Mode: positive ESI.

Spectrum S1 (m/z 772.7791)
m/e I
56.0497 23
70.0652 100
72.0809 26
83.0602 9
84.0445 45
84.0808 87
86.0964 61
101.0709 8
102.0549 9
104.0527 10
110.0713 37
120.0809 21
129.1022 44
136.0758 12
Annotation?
By mass alone: 136.0758 C8H10NO+, 129.1022 C6H13N2O+, 120.0809 C8H10N+, 110.0713 C5H8N3+, 102.0549 C4H8NO2+, 101.0709 C4H9N2O+, 86.0964 C5H12N+, 84.0808 C5H10N+, 84.0445 C4H6NO+, 83.0602 C4H7N2+, 72.0809 C4H10N+, 70.0652 C4H8N+, 56.0497 C3H6N+. Often a marker: 120.0809 (phenylalanine immonium), 110.0713 (histidine immonium), 86.0964 (leucine or isoleucine immonium); isomers are possible. Eluted at 6.2 min.

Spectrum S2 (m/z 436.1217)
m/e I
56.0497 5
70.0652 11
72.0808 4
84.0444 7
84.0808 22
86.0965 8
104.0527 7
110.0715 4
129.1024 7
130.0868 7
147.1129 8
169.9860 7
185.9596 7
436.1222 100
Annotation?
By mass alone: 147.1129 C6H15N2O2+, 130.0868 C6H12NO2+, 129.1024 C6H13N2O+, 110.0715 C5H8N3+, 86.0965 C5H12N+, 84.0808 C5H10N+, 84.0444 C4H6NO+, 72.0808 C4H10N+, 70.0652 C4H8N+, 56.0497 C3H6N+. Often a marker: 110.0715 (histidine immonium), 86.0965 (leucine or isoleucine immonium), 84.0808 (lysine or pipecolate immonium); isomers are possible. Eluted at 0.4 min.

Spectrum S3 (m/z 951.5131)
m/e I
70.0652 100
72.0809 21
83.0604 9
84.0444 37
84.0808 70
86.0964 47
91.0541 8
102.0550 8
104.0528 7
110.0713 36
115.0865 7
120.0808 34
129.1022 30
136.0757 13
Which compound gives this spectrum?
By mass alone: 136.0757 C8H10NO+, 129.1022 C6H13N2O+, 120.0808 C8H10N+, 115.0865 C5H11N2O+, 110.0713 C5H8N3+, 102.0550 C4H8NO2+, 91.0541 C7H7+, 86.0964 C5H12N+, 84.0808 C5H10N+, 84.0444 C4H6NO+, 83.0604 C4H7N2+, 72.0809 C4H10N+, 70.0652 C4H8N+. Often a marker: 120.0808 (phenylalanine immonium), 110.0713 (histidine immonium), 86.0964 (leucine or isoleucine immonium); isomers are possible. Eluted at 6.0 min.

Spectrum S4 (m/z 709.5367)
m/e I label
57.0336 22 C3H5O+
59.0494 78 C3H7O+
81.0698 4 C6H9+
89.0592 5
115.0746 6 C6H11O2+
117.0910 9 C6H13O2+
133.9040 4
141.8171 5
184.0737 8 C9H12O4+•
262.7133 4
471.6864 5
507.1176 5
572.9802 6
709.5374 100 C40H78KO7+ (precursor)
Which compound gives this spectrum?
C40H78KO7+; most likely C40H78O7 as [M+K]+. No structure assigned. Another ion of the same compound would help confirm this. Eluted at 4.2 min.

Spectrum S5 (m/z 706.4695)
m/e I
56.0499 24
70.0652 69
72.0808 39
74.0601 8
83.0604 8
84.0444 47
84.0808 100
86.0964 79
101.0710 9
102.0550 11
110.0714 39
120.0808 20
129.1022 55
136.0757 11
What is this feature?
By mass alone: 136.0757 C8H10NO+, 129.1022 C6H13N2O+, 120.0808 C8H10N+, 110.0714 C5H8N3+, 102.0550 C4H8NO2+, 101.0710 C4H9N2O+, 86.0964 C5H12N+, 84.0808 C5H10N+, 84.0444 C4H6NO+, 83.0604 C4H7N2+, 74.0601 C3H8NO+, 72.0808 C4H10N+, 70.0652 C4H8N+, 56.0499 C3H6N+. Often a marker: 120.0808 (phenylalanine immonium), 110.0714 (histidine immonium), 86.0964 (leucine or isoleucine immonium); isomers are possible. Eluted at 6.2 min.

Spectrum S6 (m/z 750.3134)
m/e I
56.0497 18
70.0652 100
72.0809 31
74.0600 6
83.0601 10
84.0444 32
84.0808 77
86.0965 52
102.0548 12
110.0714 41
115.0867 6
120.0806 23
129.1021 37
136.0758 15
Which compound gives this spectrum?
Formula candidates: C28H52N3O20+ (score 0.74, explains 95%). Under C28H52N3O20+: fragment formulas: 136.0758 C8H10NO+, 129.1021 C6H13N2O+, 120.0806 C8H10N+, 115.0867 C5H11N2O+, 110.0714 C5H8N3+, 102.0548 C4H8NO2+, 86.0965 C5H12N+, 84.0808 C5H10N+, 84.0444 C4H6NO+, 83.0601 C4H7N2+, 74.0600 C3H8NO+, 72.0809 C4H10N+, 70.0652 C4H8N+, 56.0497 C3H6N+. Eluted at 6.2 min.

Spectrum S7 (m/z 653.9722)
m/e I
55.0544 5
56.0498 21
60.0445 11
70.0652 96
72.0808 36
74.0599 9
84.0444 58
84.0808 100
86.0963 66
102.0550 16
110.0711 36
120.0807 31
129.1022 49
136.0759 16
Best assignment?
By mass alone: 136.0759 C8H10NO+, 129.1022 C6H13N2O+, 120.0807 C8H10N+, 110.0711 C5H8N3+, 102.0550 C4H8NO2+, 86.0963 C5H12N+, 84.0808 C5H10N+, 84.0444 C4H6NO+, 74.0599 C3H8NO+, 72.0808 C4H10N+, 70.0652 C4H8N+, 60.0445 C2H6NO+, 56.0498 C3H6N+, 55.0544 C4H7+. Often a marker: 136.0759 (tyrosine immonium), 120.0807 (phenylalanine immonium), 110.0711 (histidine immonium); isomers are possible. Eluted at 6.1 min.

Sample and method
Species: Mus musculus
Mass spectrometer: Q Exactive
Study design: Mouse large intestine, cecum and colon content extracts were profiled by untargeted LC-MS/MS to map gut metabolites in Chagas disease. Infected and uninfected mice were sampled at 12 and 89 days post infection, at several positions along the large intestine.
Health: Chagas disease
Time: 89 days post infection
Method: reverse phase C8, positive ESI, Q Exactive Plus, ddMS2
Material: cecum tissue
Treatment: Trypanosoma cruzi infection
Data set: Mice GIMap Large-Intestine Positive
